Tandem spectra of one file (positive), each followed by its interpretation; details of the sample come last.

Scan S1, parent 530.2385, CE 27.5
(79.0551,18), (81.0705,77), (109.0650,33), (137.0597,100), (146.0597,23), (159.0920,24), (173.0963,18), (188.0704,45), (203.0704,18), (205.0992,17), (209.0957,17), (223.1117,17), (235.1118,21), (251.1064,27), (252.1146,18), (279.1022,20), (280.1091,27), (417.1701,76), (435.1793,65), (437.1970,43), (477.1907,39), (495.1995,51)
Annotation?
Tentative composition C28H36NO9+. Confidence 0.82.
Peaks: m/z 79.0551 C6H7+ | m/z 81.0705 C6H9+ | m/z 109.0650 C7H9O+ | m/z 137.0597 C8H9O2+ | m/z 173.0963 C12H13O+ | m/z 188.0704 C11H10NO2+ | m/z 203.0704 C12H11O3+ | m/z 209.0957 C15H13O+ | m/z 223.1117 C16H15O+ | m/z 235.1118 C17H15O+ | m/z 251.1064 C17H15O2+ | m/z 252.1146 C17H16O2+• | m/z 279.1022 C18H15O3+ | m/z 280.1091 C18H16O3+• | m/z 417.1701 C26H25O5+ | m/z 437.1970 C26H29O6+ (loss of C2H7NO3) | m/z 477.1907 C28H29O7+ (loss of 2 H2O + NH3)

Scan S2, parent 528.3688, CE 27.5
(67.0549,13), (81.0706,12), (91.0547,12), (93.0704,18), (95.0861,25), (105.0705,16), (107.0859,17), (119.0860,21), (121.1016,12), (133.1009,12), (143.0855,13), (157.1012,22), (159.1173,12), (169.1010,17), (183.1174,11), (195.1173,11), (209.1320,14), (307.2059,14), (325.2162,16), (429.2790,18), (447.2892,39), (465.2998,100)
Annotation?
Likely formula C32H46O5 ([M+NH4]+, ion C32H50NO5+). Confidence 0.87.
Peaks: m/z 67.0549 C5H7+ | m/z 81.0706 C6H9+ | m/z 91.0547 C7H7+ | m/z 93.0704 C7H9+ | m/z 95.0861 C7H11+ | m/z 105.0705 C8H9+ | m/z 107.0859 C8H11+ | m/z 119.0860 C9H11+ | m/z 121.1016 C9H13+ | m/z 133.1009 C10H13+ | m/z 143.0855 C11H11+ | m/z 157.1012 C12H13+ | m/z 159.1173 C12H15+ | m/z 169.1010 C13H13+ | m/z 183.1174 C14H15+ | m/z 195.1173 C15H15+ | m/z 209.1320 C16H17+ | m/z 307.2059 C22H27O+ | m/z 325.2162 C22H29O2+ | m/z 429.2790 C30H37O2+ (loss of C2H13NO3) | m/z 447.2892 C30H39O3+ (loss of C2H11NO2) | m/z 465.2998 C30H41O4+ (loss of C2H9NO)

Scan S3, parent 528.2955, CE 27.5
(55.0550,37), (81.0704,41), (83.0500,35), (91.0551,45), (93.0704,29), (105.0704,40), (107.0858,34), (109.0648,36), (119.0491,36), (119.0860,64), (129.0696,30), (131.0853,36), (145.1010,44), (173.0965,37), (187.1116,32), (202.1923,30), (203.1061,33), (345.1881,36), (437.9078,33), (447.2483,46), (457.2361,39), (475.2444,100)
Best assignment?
Tentative composition C30H42NO7+. Confidence 0.60.
Peaks: m/z 55.0550 C4H7+ | m/z 81.0704 C6H9+ | m/z 83.0500 C5H7O+ | m/z 91.0551 C7H7+ | m/z 93.0704 C7H9+ | m/z 105.0704 C8H9+ | m/z 107.0858 C8H11+ | m/z 109.0648 C7H9O+ | m/z 119.0491 C8H7O+ | m/z 119.0860 C9H11+ | m/z 129.0696 C10H9+ | m/z 131.0853 C10H11+ | m/z 145.1010 C11H13+ | m/z 173.0965 C12H13O+ | m/z 187.1116 C13H15O+ | m/z 203.1061 C13H15O2+

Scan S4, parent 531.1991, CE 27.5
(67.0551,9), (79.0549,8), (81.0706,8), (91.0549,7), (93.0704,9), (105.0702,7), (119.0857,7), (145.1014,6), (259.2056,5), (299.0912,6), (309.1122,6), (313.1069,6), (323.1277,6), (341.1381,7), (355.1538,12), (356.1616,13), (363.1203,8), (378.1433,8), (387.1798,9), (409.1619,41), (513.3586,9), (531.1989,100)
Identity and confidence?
Small ions: 145.1014 C11H13+, 119.0857 C9H11+, 105.0702 C8H9+, 93.0704 C7H9+, 91.0549 C7H7+. Commonly read as 91.0549 (benzyl or tropylium), though other structures fit. Formula candidates: C29H32NaO8+ 0.40.

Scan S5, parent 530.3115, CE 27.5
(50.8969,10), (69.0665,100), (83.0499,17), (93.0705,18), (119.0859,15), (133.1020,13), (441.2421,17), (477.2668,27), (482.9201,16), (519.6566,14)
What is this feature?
Tentative composition C30H44NO7+. Some main peaks are unassigned, so the spectrum may be mixed.

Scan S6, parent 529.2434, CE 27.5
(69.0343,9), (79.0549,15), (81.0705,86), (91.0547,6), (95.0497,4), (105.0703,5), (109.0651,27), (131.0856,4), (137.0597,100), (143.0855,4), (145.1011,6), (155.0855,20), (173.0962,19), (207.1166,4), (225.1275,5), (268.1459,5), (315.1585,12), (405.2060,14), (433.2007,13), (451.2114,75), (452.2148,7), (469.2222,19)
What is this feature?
Likely formula C29H36O9 ([M+H]+, ion C29H37O9+). Confidence 0.80.
Peaks: m/z 69.0343 C4H5O+ | m/z 79.0549 C6H7+ | m/z 81.0705 C6H9+ | m/z 91.0547 C7H7+ | m/z 95.0497 C6H7O+ | m/z 105.0703 C8H9+ | m/z 109.0651 C7H9O+ | m/z 137.0597 C8H9O2+ | m/z 145.1011 C11H13+ | m/z 155.0855 C12H11+ | m/z 173.0962 C12H13O+ | m/z 207.1166 C16H15+ | m/z 225.1275 C16H17O+ | m/z 405.2060 C26H29O4+ | m/z 433.2007 C27H29O5+ (loss of C2H8O4) | m/z 451.2114 C27H31O6+ (loss of C2H6O3) | m/z 469.2222 C27H33O7+ (loss of C2H4O2)

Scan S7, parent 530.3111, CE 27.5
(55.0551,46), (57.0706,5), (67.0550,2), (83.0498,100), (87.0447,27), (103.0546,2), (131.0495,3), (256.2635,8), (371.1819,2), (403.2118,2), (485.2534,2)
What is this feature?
Tentative composition C30H44NO7+. Confidence 0.84.
Peaks: m/z 55.0551 C4H7+ | m/z 57.0706 C4H9+ | m/z 83.0498 C5H7O+ | m/z 87.0447 C4H7O2+ | m/z 256.2635 C16H34NO+

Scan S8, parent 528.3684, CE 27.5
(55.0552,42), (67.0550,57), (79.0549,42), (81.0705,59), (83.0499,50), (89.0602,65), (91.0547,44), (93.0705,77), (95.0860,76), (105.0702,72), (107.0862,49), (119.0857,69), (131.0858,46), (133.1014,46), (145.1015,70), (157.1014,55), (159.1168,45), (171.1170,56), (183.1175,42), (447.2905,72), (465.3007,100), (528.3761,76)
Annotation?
Small ions: 171.1170 C13H15+, 159.1168 C12H15+, 157.1014 C12H13+, 145.1015 C11H13+, 133.1014 C10H13+, 131.0858 C10H11+, 119.0857 C9H11+, 107.0862 C8H11+, 105.0702 C8H9+, 95.0860 C7H11+, 93.0705 C7H9+, 91.0547 C7H7+, 89.0602 C4H9O2+. Commonly read as 91.0547 (benzyl or tropylium), 89.0602 (polyethylene glycol unit), though other structures fit.

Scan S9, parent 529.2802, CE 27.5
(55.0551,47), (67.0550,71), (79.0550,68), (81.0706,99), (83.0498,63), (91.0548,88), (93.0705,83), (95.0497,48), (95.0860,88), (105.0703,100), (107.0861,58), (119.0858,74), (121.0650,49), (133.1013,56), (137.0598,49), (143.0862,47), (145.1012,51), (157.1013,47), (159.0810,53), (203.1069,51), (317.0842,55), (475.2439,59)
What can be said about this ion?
Likely formula C30H40O8 ([M+H]+, ion C30H41O8+). Confidence 0.84.
Peaks: m/z 55.0551 C4H7+ | m/z 67.0550 C5H7+ | m/z 79.0550 C6H7+ | m/z 81.0706 C6H9+ | m/z 83.0498 C5H7O+ | m/z 91.0548 C7H7+ | m/z 93.0705 C7H9+ | m/z 95.0497 C6H7O+ | m/z 95.0860 C7H11+ | m/z 105.0703 C8H9+ | m/z 107.0861 C8H11+ | m/z 119.0858 C9H11+ | m/z 121.0650 C8H9O+ | m/z 133.1013 C10H13+ | m/z 137.0598 C8H9O2+ | m/z 143.0862 C11H11+ | m/z 145.1012 C11H13+ | m/z 157.1013 C12H13+ | m/z 159.0810 C11H11O+ | m/z 203.1069 C13H15O2+

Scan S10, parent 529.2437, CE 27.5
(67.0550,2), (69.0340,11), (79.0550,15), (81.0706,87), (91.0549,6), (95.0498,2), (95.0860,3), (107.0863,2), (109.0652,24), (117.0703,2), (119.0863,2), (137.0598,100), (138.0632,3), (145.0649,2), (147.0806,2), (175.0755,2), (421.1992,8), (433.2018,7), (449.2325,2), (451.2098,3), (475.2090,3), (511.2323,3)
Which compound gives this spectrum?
Likely formula C29H36O9 ([M+H]+, ion C29H37O9+). Confidence 0.80.
Peaks: m/z 69.0340 C4H5O+ | m/z 79.0550 C6H7+ | m/z 81.0706 C6H9+ | m/z 91.0549 C7H7+ | m/z 109.0652 C7H9O+ | m/z 137.0598 C8H9O2+ | m/z 433.2018 C27H29O5+ (loss of C2H8O4)

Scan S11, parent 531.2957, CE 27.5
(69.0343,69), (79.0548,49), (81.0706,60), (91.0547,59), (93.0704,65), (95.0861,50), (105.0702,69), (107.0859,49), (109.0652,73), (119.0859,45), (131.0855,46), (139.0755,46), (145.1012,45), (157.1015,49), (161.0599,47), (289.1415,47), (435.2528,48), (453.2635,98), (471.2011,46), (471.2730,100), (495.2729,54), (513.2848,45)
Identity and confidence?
Composition C30H43O8+; not identified further. Confidence 1.00.
Peaks: m/z 69.0343 C4H5O+ | m/z 79.0548 C6H7+ | m/z 81.0706 C6H9+ | m/z 91.0547 C7H7+ | m/z 93.0704 C7H9+ | m/z 95.0861 C7H11+ | m/z 105.0702 C8H9+ | m/z 107.0859 C8H11+ | m/z 109.0652 C7H9O+ | m/z 119.0859 C9H11+ | m/z 131.0855 C10H11+ | m/z 139.0755 C8H11O2+ | m/z 145.1012 C11H13+ | m/z 157.1015 C12H13+ | m/z 161.0599 C10H9O2+ | m/z 435.2528 C28H35O4+ (loss of C2H8O4) | m/z 453.2635 C28H37O5+ (loss of C2H6O3) | m/z 513.2848 C30H41O7+ (loss of H2O)

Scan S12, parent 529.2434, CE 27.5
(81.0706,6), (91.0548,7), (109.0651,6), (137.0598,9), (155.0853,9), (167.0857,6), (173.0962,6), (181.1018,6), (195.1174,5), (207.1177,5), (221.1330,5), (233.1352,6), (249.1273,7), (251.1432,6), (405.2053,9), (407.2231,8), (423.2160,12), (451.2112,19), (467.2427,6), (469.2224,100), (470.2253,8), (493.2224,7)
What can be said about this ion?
Likely formula C29H36O9 ([M+H]+, ion C29H37O9+). Confidence 0.84.
Peaks: m/z 81.0706 C6H9+ | m/z 91.0548 C7H7+ | m/z 109.0651 C7H9O+ | m/z 137.0598 C8H9O2+ | m/z 155.0853 C12H11+ | m/z 167.0857 C13H11+ | m/z 173.0962 C12H13O+ | m/z 181.1018 C14H13+ | m/z 195.1174 C15H15+ | m/z 207.1177 C16H15+ | m/z 221.1330 C17H17+ | m/z 249.1273 C18H17O+ | m/z 251.1432 C18H19O+ | m/z 407.2231 C26H31O4+ | m/z 423.2160 C26H31O5+ | m/z 451.2112 C27H31O6+ (loss of C2H6O3) | m/z 467.2427 C28H35O6+ (loss of CH2O3) | m/z 469.2224 C27H33O7+ (loss of C2H4O2) | m/z 493.2224 C29H33O7+ (loss of 2 H2O)
Ranked candidates for C29H36O9 [M+H]+: CC1=CC(=CC(C)C2C3C4(O)OC5(CCC23C)CC23OC(=O)CC2OC(C)(CO)C3CCC5C4=O)OC1=O 0.07 | propindilactone m, CC1=CC(C2OC34CCC56CC78OC(=O)CC7OC(C)(C)C8CCC5C3(C)C(O)(O6)C(=O)C4C2C)OC1=O 0.07 | other 0.86

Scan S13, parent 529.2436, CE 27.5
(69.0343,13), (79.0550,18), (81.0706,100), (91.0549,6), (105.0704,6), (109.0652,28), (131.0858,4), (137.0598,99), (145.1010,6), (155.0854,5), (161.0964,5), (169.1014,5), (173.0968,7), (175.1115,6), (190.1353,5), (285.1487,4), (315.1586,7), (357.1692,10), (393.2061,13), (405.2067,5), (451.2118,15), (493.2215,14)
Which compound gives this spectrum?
Likely formula C29H36O9 ([M+H]+, ion C29H37O9+). Confidence 0.79.
Peaks: m/z 69.0343 C4H5O+ | m/z 79.0550 C6H7+ | m/z 81.0706 C6H9+ | m/z 91.0549 C7H7+ | m/z 105.0704 C8H9+ | m/z 109.0652 C7H9O+ | m/z 131.0858 C10H11+ | m/z 137.0598 C8H9O2+ | m/z 145.1010 C11H13+ | m/z 155.0854 C12H11+ | m/z 161.0964 C11H13O+ | m/z 169.1014 C13H13+ | m/z 173.0968 C12H13O+ | m/z 175.1115 C12H15O+ | m/z 285.1487 C18H21O3+ | m/z 357.1692 C21H25O5+ | m/z 393.2061 C25H29O4+ | m/z 405.2067 C26H29O4+ | m/z 451.2118 C27H31O6+ (loss of C2H6O3) | m/z 493.2215 C29H33O7+ (loss of 2 H2O)

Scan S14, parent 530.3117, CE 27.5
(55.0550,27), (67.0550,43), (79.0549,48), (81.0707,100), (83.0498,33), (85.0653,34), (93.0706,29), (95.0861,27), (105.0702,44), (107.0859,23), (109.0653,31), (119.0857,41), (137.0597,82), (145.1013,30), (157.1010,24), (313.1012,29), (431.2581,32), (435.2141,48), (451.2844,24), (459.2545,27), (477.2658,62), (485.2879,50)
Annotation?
Tentative composition C30H44NO7+. Confidence 0.63.
Peaks: m/z 55.0550 C4H7+ | m/z 67.0550 C5H7+ | m/z 79.0549 C6H7+ | m/z 81.0707 C6H9+ | m/z 83.0498 C5H7O+ | m/z 85.0653 C5H9O+ | m/z 93.0706 C7H9+ | m/z 95.0861 C7H11+ | m/z 105.0702 C8H9+ | m/z 107.0859 C8H11+ | m/z 109.0653 C7H9O+ | m/z 119.0857 C9H11+ | m/z 137.0597 C8H9O2+ | m/z 145.1013 C11H13+ | m/z 157.1010 C12H13+ | m/z 431.2581 C29H35O3+ (loss of CH9NO4) | m/z 451.2844 C29H39O4+ (loss of CH5NO3) | m/z 459.2545 C30H35O4+ (loss of H9NO3) | m/z 477.2658 C30H37O5+ (loss of 2 H2O + NH3)

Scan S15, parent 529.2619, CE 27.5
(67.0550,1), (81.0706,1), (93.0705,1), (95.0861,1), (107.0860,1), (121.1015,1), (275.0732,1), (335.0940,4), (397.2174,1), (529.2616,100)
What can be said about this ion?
Likely formula C24H42O11 ([M+Na]+, ion C24H42NaO11+).

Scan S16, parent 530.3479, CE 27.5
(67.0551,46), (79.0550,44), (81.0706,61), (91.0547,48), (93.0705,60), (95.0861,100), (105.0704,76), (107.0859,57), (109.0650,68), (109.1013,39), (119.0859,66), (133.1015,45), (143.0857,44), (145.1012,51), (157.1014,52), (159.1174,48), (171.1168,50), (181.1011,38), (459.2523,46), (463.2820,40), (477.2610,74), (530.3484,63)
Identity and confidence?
Tentative composition C31H48NO6+. Confidence 0.75.
Peaks: m/z 67.0551 C5H7+ | m/z 79.0550 C6H7+ | m/z 81.0706 C6H9+ | m/z 91.0547 C7H7+ | m/z 93.0705 C7H9+ | m/z 95.0861 C7H11+ | m/z 105.0704 C8H9+ | m/z 107.0859 C8H11+ | m/z 109.0650 C7H9O+ | m/z 109.1013 C8H13+ | m/z 119.0859 C9H11+ | m/z 133.1015 C10H13+ | m/z 143.0857 C11H11+ | m/z 145.1012 C11H13+ | m/z 157.1014 C12H13+ | m/z 159.1174 C12H15+ | m/z 171.1168 C13H15+ | m/z 181.1011 C14H13+ | m/z 530.3484 C31H48NO6+ (precursor)
Ranked candidates for C31H44O6 [M+NH4]+: Anguinomycin A, CC(C=CC1CC=CC(=O)O1)=CC(C)CC=CC(C)=CC(C)C(=O)C(C)C(O)C(C)CC(C)=CC(=O)O 0.10 | other 0.90

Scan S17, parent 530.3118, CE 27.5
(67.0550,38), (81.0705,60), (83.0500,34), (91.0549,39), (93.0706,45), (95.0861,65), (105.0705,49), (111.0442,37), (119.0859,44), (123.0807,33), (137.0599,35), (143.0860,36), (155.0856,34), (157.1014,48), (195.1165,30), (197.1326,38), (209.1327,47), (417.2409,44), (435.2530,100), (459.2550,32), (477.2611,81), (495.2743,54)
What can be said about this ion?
Tentative composition C30H44NO7+. Confidence 0.60.
Peaks: m/z 67.0550 C5H7+ | m/z 81.0705 C6H9+ | m/z 83.0500 C5H7O+ | m/z 91.0549 C7H7+ | m/z 93.0706 C7H9+ | m/z 95.0861 C7H11+ | m/z 105.0705 C8H9+ | m/z 111.0442 C6H7O2+ | m/z 119.0859 C9H11+ | m/z 123.0807 C8H11O+ | m/z 137.0599 C8H9O2+ | m/z 143.0860 C11H11+ | m/z 155.0856 C12H11+ | m/z 157.1014 C12H13+ | m/z 195.1165 C15H15+ | m/z 197.1326 C15H17+ | m/z 209.1327 C16H17+ | m/z 435.2530 C28H35O4+ (loss of C2H9NO3) | m/z 459.2550 C30H35O4+ (loss of H9NO3) | m/z 495.2743 C30H39O6+ (loss of H2O + NH3)

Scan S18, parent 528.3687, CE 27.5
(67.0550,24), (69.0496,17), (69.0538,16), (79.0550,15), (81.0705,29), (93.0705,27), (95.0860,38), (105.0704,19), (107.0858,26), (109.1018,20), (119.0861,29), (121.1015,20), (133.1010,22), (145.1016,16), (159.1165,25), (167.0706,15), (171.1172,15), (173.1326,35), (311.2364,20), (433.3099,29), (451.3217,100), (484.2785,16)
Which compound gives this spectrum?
Likely formula C32H46O5 ([M+NH4]+, ion C32H50NO5+). Confidence 0.89.
Peaks: m/z 67.0550 C5H7+ | m/z 79.0550 C6H7+ | m/z 81.0705 C6H9+ | m/z 93.0705 C7H9+ | m/z 95.0860 C7H11+ | m/z 105.0704 C8H9+ | m/z 107.0858 C8H11+ | m/z 109.1018 C8H13+ | m/z 119.0861 C9H11+ | m/z 121.1015 C9H13+ | m/z 133.1010 C10H13+ | m/z 145.1016 C11H13+ | m/z 159.1165 C12H15+ | m/z 167.0706 C9H11O3+ | m/z 171.1172 C13H15+ | m/z 173.1326 C13H17+ | m/z 433.3099 C30H41O2+ (loss of C2H9NO3) | m/z 451.3217 C30H43O3+ (loss of C2H7NO2)

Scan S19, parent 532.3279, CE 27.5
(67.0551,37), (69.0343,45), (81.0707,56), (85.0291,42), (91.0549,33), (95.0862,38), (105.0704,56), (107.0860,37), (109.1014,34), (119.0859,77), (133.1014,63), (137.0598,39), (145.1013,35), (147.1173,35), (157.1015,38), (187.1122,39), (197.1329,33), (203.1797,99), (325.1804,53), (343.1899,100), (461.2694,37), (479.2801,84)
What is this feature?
Small ions: 157.1015 C12H13+, 147.1173 C11H15+, 145.1013 C11H13+, 133.1014 C10H13+, 119.0859 C9H11+, 109.1014 C8H13+, 107.0860 C8H11+, 105.0704 C8H9+, 95.0862 C7H11+, 91.0549 C7H7+, 85.0291 C4H5O2+. Commonly read as 91.0549 (benzyl or tropylium), though other structures fit. Formula candidates: C30H46NO7+ 0.29.

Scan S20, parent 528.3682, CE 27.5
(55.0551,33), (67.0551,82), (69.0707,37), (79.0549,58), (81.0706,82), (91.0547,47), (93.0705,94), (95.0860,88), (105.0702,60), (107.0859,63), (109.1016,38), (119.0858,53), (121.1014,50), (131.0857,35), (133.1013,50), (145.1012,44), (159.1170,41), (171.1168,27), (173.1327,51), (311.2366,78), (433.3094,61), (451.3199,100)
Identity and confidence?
Likely formula C32H46O5 ([M+NH4]+, ion C32H50NO5+). Confidence 0.92.
Peaks: m/z 55.0551 C4H7+ | m/z 67.0551 C5H7+ | m/z 69.0707 C5H9+ | m/z 79.0549 C6H7+ | m/z 81.0706 C6H9+ | m/z 91.0547 C7H7+ | m/z 93.0705 C7H9+ | m/z 95.0860 C7H11+ | m/z 105.0702 C8H9+ | m/z 107.0859 C8H11+ | m/z 109.1016 C8H13+ | m/z 119.0858 C9H11+ | m/z 121.1014 C9H13+ | m/z 131.0857 C10H11+ | m/z 133.1013 C10H13+ | m/z 145.1012 C11H13+ | m/z 159.1170 C12H15+ | m/z 171.1168 C13H15+ | m/z 173.1327 C13H17+ | m/z 311.2366 C22H31O+

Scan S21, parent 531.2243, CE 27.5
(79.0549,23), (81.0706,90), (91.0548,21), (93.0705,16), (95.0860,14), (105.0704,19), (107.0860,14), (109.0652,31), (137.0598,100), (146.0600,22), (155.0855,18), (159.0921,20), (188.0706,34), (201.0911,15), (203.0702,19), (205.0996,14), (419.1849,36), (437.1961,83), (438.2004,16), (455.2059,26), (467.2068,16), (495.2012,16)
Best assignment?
Small ions: 159.0921 C10H11N2+, 155.0855 C12H11+, 109.0652 C7H9O+, 107.0860 C8H11+, 105.0704 C8H9+, 95.0860 C7H11+, 93.0705 C7H9+, 91.0548 C7H7+. Commonly read as 159.0921 (tryptophan immonium), 91.0548 (benzyl or tropylium), though other structures fit.

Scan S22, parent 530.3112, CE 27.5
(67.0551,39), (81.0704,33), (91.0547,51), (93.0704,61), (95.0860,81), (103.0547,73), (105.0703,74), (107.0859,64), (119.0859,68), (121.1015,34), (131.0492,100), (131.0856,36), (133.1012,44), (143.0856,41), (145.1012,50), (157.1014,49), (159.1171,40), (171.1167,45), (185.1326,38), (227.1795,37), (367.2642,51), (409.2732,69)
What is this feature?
Tentative composition C30H44NO7+. Confidence 0.83.
Peaks: m/z 67.0551 C5H7+ | m/z 81.0704 C6H9+ | m/z 91.0547 C7H7+ | m/z 93.0704 C7H9+ | m/z 95.0860 C7H11+ | m/z 103.0547 C8H7+ | m/z 105.0703 C8H9+ | m/z 107.0859 C8H11+ | m/z 119.0859 C9H11+ | m/z 121.1015 C9H13+ | m/z 131.0492 C9H7O+ | m/z 131.0856 C10H11+ | m/z 133.1012 C10H13+ | m/z 143.0856 C11H11+ | m/z 145.1012 C11H13+ | m/z 157.1014 C12H13+ | m/z 159.1171 C12H15+ | m/z 171.1167 C13H15+ | m/z 185.1326 C14H17+ | m/z 227.1795 C17H23+ | m/z 367.2642 C25H35O2+ | m/z 409.2732 C27H37O3+

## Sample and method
Species named by the depositors: Schisandra chinensis
Acquired on: Q Exactive
Project: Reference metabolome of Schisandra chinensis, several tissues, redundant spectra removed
